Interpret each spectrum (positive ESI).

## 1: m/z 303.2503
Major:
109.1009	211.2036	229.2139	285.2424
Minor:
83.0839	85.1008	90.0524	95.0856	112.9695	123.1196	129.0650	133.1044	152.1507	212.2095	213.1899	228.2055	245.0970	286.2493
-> Fragments with one fitting formula: 95.0856 C7H11+, 85.1008 C6H13+. It comes off at 6.5 min.

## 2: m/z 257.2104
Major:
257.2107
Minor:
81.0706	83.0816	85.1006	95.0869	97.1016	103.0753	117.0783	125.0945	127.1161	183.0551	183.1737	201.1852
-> Ion C15H29O3+, likely [M+H]+ of C15H28O3; structure open. It comes off at 7.6 min.
Peak assignments: 257.2107 C15H29O3+ (precursor); 201.1852 C12H25O2+; 183.1737 C12H23O+; 103.0753 C5H11O2+; 97.1016 C7H13+; 85.1006 C6H13+; 81.0706 C6H9+

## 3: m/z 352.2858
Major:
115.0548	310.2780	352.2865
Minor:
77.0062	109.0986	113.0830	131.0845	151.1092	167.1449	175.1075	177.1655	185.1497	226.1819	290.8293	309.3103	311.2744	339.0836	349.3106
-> Fragments with one fitting formula: 131.0845 C10H11+, 115.0548 C9H7+. It comes off at 7.3 min.

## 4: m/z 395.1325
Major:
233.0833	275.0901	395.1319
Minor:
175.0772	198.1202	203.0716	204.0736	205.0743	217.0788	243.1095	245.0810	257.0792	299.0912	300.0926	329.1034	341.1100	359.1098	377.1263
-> Tentatively Syringin, COc1cc(C=CCO)cc(OC)c1OC1OC(CO)C(O)C(O)C1O or a related isomer (C17H24O9, [M+Na]+). It comes off at 2.2 min.

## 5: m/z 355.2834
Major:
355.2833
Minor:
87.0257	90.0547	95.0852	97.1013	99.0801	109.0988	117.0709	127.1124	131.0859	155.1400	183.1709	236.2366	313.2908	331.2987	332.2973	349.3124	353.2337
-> Fragments with one fitting formula: 131.0859 C10H11+, 127.1124 C8H15O+, 97.1013 C7H13+, 95.0852 C7H11+, 90.0547 C3H8NO2+. It comes off at 7.5 min.

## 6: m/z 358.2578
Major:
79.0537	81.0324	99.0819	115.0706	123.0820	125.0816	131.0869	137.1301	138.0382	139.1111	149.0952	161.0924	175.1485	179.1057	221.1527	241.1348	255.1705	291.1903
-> Ion formula probably C19H36NO5+. It comes off at 5.3 min.

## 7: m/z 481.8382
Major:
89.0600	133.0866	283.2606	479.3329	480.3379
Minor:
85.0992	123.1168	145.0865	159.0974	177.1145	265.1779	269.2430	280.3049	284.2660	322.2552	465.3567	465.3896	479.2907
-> Fragments with one fitting formula: 145.0865 C7H13O3+, 133.0866 C6H13O3+, 123.1168 C9H15+, 89.0600 C4H9O2+. Often a marker: 133.0866 (polyethylene glycol unit), 89.0600 (polyethylene glycol unit); isomers are possible. It comes off at 7.3 min.

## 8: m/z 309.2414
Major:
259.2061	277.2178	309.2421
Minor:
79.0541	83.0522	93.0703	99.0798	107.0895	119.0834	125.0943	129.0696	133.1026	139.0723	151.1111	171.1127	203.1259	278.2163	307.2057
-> Ion formula probably C19H33O3+. A better scan would help confirm this. It comes off at 6.4 min.

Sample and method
Species: Homo sapiens
Mass spectrometer: maXis
Study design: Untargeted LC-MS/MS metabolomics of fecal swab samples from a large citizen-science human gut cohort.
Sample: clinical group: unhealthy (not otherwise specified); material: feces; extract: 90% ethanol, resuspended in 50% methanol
Data set: AmericanGut3K dataset
Keywords: Fecal
Accession: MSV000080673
